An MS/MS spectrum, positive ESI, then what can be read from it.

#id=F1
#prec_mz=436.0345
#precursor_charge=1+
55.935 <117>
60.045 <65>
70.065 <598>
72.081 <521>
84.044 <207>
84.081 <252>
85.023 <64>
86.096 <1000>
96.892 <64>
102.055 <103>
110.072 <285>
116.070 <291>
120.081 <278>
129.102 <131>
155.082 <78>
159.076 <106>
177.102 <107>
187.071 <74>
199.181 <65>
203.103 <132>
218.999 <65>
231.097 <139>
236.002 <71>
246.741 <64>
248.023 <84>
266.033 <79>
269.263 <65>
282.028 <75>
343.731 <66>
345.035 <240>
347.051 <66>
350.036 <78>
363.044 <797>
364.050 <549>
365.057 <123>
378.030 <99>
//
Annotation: Fragments with one fitting formula: 159.076 C6H11N2O3+, 155.082 C7H11N2O2+, 129.102 C6H13N2O+, 120.081 C8H10N+, 116.070 C5H10NO2+, 102.055 C4H8NO2+, 86.096 C5H12N+, 84.081 C5H10N+, 84.044 C4H6NO+, 72.081 C4H10N+, 70.065 C4H8N+, 60.045 C2H6NO+. No formula scored well. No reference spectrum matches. Observed at 131 s.

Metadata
Organism: Mus musculus
Instrument: Q Exactive
Sample: method: reverse phase C18, positive ESI, Q Exactive; extract: methanol-water (1:1); material: caecum
Dataset: ABX 3D Mouse Plates 1-16
Repository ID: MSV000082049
